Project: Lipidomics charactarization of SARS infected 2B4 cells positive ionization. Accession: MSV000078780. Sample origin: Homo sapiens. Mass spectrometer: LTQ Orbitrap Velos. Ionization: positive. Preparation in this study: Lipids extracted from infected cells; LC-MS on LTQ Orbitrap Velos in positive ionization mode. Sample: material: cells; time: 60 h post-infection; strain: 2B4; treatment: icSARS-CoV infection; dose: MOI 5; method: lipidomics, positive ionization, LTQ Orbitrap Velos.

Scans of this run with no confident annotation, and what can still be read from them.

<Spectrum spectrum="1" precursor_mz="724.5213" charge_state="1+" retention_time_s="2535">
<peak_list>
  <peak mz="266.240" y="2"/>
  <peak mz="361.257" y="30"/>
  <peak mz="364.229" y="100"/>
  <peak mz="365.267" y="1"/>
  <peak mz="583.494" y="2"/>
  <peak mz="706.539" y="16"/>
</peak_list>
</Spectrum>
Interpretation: Best ion formula, uncertain: C41H75NO7P+. A better scan would help confirm this.

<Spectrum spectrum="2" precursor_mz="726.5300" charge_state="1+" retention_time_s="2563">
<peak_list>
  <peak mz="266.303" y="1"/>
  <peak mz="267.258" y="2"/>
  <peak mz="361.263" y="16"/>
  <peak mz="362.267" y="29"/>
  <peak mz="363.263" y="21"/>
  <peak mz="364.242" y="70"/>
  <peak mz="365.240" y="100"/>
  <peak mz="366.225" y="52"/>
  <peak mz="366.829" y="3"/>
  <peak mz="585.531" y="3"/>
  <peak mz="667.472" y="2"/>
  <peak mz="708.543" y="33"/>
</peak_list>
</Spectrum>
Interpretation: Best ion formula, uncertain: C41H75NO7P+. The selected precursor is its M+2 isotope peak.

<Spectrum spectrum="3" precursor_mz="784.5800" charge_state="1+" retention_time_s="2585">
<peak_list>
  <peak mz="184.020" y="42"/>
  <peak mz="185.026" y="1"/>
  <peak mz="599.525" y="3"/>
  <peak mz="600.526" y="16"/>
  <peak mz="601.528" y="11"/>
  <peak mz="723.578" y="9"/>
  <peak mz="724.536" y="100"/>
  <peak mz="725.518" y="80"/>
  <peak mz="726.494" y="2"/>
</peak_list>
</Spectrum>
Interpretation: Tentatively the lipid PC 36:3 (C44H82NO8P, [M+H]+).

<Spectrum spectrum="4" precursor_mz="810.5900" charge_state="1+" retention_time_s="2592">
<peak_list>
  <peak mz="184.020" y="100"/>
  <peak mz="185.030" y="4"/>
  <peak mz="625.560" y="7"/>
  <peak mz="626.545" y="10"/>
  <peak mz="627.547" y="10"/>
  <peak mz="749.551" y="5" annotation="C44H78O7P+ (loss of C2H7NO)"/>
  <peak mz="750.544" y="65" annotation="C43H77NO7P+ (loss of C3H8O)"/>
  <peak mz="751.556" y="64" annotation="C44H80O7P+ (loss of C2H5NO)"/>
  <peak mz="752.606" y="2"/>
  <peak mz="793.498" y="2"/>
</peak_list>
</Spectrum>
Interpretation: Best ion formula, uncertain: C46H85NO8P+. A better scan would help confirm this.

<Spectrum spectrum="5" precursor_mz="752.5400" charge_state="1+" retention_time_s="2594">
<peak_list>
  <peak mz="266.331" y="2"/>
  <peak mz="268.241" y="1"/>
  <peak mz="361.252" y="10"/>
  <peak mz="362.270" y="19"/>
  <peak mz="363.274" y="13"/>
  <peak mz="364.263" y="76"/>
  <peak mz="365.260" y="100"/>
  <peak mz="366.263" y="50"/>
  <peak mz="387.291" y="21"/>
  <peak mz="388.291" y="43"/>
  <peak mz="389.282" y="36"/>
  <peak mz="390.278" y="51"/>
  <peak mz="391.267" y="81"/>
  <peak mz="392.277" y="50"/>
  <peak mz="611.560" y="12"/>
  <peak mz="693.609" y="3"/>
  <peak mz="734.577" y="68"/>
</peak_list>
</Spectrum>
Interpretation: Tentative formulas, best first: C39H79NO10P+ 0.18. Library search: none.

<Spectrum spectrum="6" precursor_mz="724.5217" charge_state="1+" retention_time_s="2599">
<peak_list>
  <peak mz="266.239" y="2"/>
  <peak mz="361.259" y="31"/>
  <peak mz="364.222" y="100"/>
  <peak mz="364.830" y="4"/>
  <peak mz="583.518" y="2"/>
  <peak mz="706.522" y="16" annotation="C41H73NO6P+ (loss of H2O)"/>
</peak_list>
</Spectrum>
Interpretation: Composition C41H75NO7P+; not identified further. A better scan would help confirm this.

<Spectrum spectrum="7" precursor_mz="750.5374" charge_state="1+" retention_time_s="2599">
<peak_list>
  <peak mz="266.263" y="3"/>
  <peak mz="361.279" y="16"/>
  <peak mz="364.276" y="100"/>
  <peak mz="387.273" y="45"/>
  <peak mz="388.000" y="2"/>
  <peak mz="390.293" y="66"/>
  <peak mz="510.299" y="1"/>
  <peak mz="609.562" y="7" annotation="C42H73O2+ (loss of CH4NO5P)"/>
  <peak mz="732.559" y="23"/>
</peak_list>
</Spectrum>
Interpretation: Best ion formula, uncertain: C43H77NO7P+.

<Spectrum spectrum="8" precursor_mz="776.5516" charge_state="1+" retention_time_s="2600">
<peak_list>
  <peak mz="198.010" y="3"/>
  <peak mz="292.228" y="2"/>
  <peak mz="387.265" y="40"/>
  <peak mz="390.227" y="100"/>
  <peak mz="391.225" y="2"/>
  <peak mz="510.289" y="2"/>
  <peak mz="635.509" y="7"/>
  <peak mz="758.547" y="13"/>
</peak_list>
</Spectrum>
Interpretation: Best ion formula, uncertain: C45H79NO7P+. A better scan would help confirm this.

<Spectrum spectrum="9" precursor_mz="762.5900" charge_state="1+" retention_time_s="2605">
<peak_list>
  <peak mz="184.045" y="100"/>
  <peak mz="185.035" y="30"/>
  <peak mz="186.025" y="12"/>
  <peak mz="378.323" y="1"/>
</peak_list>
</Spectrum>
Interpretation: Best ion formula, uncertain: C42H85NO8P+. A better scan would help confirm this.

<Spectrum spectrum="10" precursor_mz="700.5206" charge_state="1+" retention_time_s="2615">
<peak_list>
  <peak mz="266.250" y="1"/>
  <peak mz="311.214" y="1"/>
  <peak mz="337.267" y="29"/>
  <peak mz="339.258" y="1"/>
  <peak mz="362.227" y="5"/>
  <peak mz="364.218" y="100"/>
  <peak mz="364.827" y="4"/>
  <peak mz="390.236" y="7" annotation="C19H37NO5P+"/>
  <peak mz="682.549" y="16"/>
</peak_list>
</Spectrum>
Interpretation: Best ion formula, uncertain: C39H75NO7P+. A better scan would help confirm this.

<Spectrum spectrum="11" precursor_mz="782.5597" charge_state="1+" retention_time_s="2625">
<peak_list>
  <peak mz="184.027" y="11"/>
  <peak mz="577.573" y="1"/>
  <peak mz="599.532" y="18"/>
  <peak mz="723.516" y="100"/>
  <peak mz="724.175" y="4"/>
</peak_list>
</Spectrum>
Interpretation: Likely the lipid PC 34:1 (C42H82NO8P, [M+Na]+). A better scan would help confirm this.

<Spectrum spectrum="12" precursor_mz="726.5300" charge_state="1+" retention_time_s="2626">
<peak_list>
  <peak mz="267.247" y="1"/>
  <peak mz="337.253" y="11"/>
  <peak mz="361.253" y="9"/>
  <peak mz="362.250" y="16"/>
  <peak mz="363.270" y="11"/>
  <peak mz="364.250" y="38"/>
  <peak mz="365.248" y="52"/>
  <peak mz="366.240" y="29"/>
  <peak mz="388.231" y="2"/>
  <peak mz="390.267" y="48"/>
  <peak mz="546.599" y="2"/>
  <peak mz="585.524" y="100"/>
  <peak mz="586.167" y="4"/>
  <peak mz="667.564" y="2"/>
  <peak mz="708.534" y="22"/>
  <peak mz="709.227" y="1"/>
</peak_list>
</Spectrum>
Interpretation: Tentative formulas, best first: C39H78NNaO7P+ 0.15. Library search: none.

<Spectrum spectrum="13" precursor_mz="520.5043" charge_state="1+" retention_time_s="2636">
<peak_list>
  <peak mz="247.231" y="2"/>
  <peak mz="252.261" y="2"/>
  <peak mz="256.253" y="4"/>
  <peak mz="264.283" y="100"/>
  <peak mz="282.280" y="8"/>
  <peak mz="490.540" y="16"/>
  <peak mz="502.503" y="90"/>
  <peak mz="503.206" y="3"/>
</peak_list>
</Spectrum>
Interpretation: Composition C34H66NO2+; not identified further. A better scan would help confirm this.

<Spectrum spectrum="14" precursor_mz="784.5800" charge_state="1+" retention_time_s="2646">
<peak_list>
  <peak mz="184.033" y="100"/>
  <peak mz="185.038" y="5"/>
  <peak mz="578.635" y="1"/>
  <peak mz="599.553" y="3"/>
  <peak mz="600.554" y="15"/>
  <peak mz="601.539" y="6"/>
  <peak mz="723.582" y="8"/>
  <peak mz="724.559" y="91" annotation="C42H79NO6P+ (loss of C2H4O2)"/>
  <peak mz="725.534" y="41"/>
  <peak mz="726.163" y="2"/>
</peak_list>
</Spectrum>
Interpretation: Best ion formula, uncertain: C44H83NO8P+. A better scan would help confirm this.

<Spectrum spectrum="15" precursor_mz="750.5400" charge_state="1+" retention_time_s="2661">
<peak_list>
  <peak mz="184.023" y="3"/>
  <peak mz="266.261" y="3"/>
  <peak mz="361.267" y="18"/>
  <peak mz="364.248" y="100" annotation="C21H34NO4+"/>
  <peak mz="365.304" y="2"/>
  <peak mz="387.283" y="48"/>
  <peak mz="390.278" y="74"/>
  <peak mz="392.295" y="1"/>
  <peak mz="510.383" y="1"/>
  <peak mz="609.532" y="8" annotation="C38H74O3P+ (loss of C5H3NO4)"/>
  <peak mz="732.542" y="25"/>
</peak_list>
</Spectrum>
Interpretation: Best ion formula, uncertain: C43H77NO7P+. A better scan would help confirm this.

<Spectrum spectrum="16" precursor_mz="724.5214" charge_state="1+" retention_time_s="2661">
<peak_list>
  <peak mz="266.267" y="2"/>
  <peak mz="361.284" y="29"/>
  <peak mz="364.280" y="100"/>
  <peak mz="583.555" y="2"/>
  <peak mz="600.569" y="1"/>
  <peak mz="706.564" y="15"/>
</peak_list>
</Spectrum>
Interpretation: Best ion formula, uncertain: C41H75NO7P+. A better scan would help confirm this.

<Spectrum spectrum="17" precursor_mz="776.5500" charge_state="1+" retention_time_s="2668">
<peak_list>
  <peak mz="184.020" y="9"/>
  <peak mz="185.066" y="2"/>
  <peak mz="292.259" y="2"/>
  <peak mz="361.296" y="1"/>
  <peak mz="387.260" y="40"/>
  <peak mz="388.195" y="2"/>
  <peak mz="390.257" y="100"/>
  <peak mz="391.330" y="2"/>
  <peak mz="392.282" y="1"/>
  <peak mz="416.260" y="5"/>
  <peak mz="510.286" y="2"/>
  <peak mz="591.557" y="3"/>
  <peak mz="635.543" y="8" annotation="C43H71O3+ (loss of C2H8NO4P)"/>
  <peak mz="733.522" y="1"/>
  <peak mz="758.561" y="14"/>
</peak_list>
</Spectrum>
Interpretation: Best ion formula, uncertain: C45H79NO7P+. A better scan would help confirm this.

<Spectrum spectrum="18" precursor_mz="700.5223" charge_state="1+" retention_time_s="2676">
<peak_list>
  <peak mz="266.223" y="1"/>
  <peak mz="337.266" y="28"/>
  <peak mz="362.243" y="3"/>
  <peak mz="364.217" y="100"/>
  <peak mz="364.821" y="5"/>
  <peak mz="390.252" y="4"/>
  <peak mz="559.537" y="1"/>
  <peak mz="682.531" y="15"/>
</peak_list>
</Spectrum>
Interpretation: Tentatively the lipid PE 34:1 (C39H76NO8P, [M+H-H2O]+). A better scan would help confirm this.

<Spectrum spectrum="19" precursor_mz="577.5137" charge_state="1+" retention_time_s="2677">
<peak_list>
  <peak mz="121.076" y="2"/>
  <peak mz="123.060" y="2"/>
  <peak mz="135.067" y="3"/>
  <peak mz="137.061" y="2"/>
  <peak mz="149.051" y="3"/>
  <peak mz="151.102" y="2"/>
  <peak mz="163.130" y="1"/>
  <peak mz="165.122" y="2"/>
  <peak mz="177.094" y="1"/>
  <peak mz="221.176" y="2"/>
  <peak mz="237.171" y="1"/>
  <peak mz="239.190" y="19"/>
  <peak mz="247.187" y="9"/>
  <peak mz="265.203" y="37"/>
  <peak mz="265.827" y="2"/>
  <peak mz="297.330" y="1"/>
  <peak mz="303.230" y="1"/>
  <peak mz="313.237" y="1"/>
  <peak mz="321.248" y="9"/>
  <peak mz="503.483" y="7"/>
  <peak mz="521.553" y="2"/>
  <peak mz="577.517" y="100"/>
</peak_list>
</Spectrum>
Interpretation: Composition C37H69O4+; not identified further. A better scan would help confirm this.

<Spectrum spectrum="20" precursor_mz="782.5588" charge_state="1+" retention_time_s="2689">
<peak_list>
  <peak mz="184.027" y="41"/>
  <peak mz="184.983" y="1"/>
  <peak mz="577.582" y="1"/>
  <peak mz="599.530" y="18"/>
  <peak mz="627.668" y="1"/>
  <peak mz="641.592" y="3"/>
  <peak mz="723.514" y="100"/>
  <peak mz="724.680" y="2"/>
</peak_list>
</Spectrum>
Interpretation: Tentatively the lipid PC 34:1 (C42H82NO8P, [M+Na]+). A better scan would help confirm this.

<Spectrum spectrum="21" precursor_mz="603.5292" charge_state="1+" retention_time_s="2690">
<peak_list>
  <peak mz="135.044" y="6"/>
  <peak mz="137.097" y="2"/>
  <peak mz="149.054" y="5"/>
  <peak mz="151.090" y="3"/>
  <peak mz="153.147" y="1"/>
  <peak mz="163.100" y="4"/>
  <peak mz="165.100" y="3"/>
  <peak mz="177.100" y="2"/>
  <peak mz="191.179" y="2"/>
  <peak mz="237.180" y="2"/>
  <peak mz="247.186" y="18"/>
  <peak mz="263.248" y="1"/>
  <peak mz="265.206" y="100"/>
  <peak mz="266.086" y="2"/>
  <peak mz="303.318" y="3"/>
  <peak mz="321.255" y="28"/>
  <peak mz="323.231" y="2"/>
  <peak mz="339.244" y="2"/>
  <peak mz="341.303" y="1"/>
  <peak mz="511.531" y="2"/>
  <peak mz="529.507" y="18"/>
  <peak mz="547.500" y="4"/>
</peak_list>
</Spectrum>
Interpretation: Best ion formula, uncertain: C39H71O4+. A better scan would help confirm this.

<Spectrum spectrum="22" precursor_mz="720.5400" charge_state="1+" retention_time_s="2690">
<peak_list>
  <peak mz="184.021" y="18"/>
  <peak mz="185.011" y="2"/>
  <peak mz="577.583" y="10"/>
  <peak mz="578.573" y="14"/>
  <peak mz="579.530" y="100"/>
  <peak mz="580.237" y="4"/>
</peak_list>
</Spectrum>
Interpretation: Tentative formulas, best first: C39H80NO6P2+ 0.12. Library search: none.
